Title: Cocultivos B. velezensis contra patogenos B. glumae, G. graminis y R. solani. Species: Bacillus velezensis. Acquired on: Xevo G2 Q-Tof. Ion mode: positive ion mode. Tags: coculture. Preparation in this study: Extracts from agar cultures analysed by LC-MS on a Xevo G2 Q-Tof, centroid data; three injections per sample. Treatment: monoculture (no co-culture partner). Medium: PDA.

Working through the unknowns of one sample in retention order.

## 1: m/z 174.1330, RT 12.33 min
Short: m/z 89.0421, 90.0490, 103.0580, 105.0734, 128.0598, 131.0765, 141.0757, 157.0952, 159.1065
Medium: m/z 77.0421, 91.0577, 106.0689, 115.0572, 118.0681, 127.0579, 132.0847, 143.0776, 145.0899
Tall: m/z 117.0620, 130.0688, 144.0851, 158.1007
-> Tentative formulas, best first: C9H20NS+ (score 0.47, explains 70%). Losses from the precursor: C3H6 to 132.0847, C5H8 to 106.0689.

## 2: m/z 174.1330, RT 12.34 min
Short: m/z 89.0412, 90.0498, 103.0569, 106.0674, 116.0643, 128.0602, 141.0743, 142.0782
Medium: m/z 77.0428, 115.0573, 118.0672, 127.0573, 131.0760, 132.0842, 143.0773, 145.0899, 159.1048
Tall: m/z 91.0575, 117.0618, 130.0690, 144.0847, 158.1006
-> Tentative formulas, best first: C9H20NS+ (score 0.44, explains 54%).

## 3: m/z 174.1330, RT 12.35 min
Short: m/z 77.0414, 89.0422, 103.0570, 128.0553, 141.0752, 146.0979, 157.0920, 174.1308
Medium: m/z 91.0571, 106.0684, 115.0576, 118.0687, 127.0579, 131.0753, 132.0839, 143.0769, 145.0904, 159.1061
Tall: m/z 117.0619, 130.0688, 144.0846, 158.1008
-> Tentative formulas, best first: C9H20NS+ (score 0.52, explains 49%). If right, neutral C9H19NS, [M+H]+. Assuming C9H20NS+: main product ions: 158.1008 C8H16NS+, 144.0846 C7H14NS+, 130.0688 C6H12NS+, 118.0687 C5H12NS+, 115.0576 C6H11S+, 106.0684 C4H12NS+, 89.0422 C4H9S+. Losses from the precursor: C4H8 to 118.0687.

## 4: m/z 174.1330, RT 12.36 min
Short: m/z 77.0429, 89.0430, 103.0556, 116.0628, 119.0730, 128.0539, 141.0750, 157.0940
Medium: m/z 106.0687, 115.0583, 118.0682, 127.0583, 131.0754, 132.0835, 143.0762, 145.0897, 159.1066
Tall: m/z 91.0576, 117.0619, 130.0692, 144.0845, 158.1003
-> Tentative formulas, best first: C9H20NS+ (score 0.46, explains 56%). Losses from the precursor: C3H9N to 115.0583, C5H8 to 106.0687.

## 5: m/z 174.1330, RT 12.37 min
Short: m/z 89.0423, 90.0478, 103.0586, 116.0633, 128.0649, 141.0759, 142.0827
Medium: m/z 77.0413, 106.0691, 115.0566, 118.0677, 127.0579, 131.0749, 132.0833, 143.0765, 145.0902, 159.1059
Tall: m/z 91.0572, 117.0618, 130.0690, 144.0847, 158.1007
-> Tentative formulas, best first: C9H20NS+ (score 0.45, explains 46%). Losses from the precursor: C5H8 to 106.0691.

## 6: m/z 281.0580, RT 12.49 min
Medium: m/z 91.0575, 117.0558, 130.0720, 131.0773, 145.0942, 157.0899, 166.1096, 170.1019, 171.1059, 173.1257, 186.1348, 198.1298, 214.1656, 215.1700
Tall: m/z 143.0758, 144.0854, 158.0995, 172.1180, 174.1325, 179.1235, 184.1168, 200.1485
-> Low-mass fragments fit 117.0558 C5H9O3+.

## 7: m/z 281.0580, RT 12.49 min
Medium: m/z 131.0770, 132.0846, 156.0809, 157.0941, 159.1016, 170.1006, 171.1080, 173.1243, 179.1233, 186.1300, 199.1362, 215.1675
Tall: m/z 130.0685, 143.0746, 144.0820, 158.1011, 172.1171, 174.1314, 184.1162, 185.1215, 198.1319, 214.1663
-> Not annotated.

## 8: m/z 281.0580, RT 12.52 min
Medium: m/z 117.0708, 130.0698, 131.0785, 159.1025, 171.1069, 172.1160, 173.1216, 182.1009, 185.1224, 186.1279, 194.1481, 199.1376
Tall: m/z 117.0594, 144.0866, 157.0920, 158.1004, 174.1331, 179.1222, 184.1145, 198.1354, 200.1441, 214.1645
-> Low-mass fragments fit 117.0708 C9H9+.

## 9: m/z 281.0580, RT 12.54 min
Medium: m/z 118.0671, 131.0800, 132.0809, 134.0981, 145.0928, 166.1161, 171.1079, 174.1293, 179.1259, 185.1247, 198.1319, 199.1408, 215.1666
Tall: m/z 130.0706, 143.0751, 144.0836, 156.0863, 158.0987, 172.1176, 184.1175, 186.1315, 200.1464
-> No annotation.

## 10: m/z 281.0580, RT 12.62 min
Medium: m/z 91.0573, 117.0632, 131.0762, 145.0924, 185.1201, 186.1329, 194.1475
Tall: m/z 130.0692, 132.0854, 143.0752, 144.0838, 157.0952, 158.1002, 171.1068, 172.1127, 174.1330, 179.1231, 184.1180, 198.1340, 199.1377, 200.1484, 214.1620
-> Not annotated.

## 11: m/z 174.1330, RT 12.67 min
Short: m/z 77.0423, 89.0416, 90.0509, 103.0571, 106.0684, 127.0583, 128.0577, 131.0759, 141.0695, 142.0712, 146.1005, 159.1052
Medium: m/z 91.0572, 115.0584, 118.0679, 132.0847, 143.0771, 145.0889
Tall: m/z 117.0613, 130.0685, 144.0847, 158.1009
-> Losses from the precursor: C3H6 to 132.0847, C3H9N to 115.0584.

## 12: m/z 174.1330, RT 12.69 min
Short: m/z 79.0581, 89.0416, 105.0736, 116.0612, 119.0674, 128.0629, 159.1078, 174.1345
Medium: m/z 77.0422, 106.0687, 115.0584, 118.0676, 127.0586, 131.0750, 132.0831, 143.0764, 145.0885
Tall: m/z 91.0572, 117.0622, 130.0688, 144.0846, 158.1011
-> Tentative formulas, best first: C9H20NS+ (score 0.52, explains 48%). If right, neutral C9H19NS, [M+H]+. Assuming C9H20NS+: fragment formulas: 158.1011 C8H16NS+, 144.0846 C7H14NS+, 130.0688 C6H12NS+, 115.0584 C6H11S+, 106.0687 C4H12NS+, 89.0416 C4H9S+, 77.0422 C3H9S+. Losses from the precursor: C3H9N to 115.0584, C5H8 to 106.0687.

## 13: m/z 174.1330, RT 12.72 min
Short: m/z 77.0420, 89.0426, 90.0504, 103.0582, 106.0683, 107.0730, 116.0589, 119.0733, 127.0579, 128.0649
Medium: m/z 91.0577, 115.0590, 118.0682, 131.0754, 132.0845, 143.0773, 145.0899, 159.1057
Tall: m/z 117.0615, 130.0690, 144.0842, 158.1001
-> Losses from the precursor: C3H6 to 132.0845, C3H9N to 115.0590.

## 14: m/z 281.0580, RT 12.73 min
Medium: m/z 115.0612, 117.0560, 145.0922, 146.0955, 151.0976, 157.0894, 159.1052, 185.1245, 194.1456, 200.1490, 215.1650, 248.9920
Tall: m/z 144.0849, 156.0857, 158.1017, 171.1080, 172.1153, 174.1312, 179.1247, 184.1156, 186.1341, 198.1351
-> Low-mass fragments fit 117.0560 C5H9O3+.

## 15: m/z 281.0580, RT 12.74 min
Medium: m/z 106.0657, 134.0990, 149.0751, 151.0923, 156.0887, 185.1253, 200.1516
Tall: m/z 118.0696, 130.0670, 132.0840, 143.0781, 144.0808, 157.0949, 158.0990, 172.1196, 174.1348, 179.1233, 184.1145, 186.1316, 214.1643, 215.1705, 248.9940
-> Low-mass fragments fit 106.0657 C7H8N+.
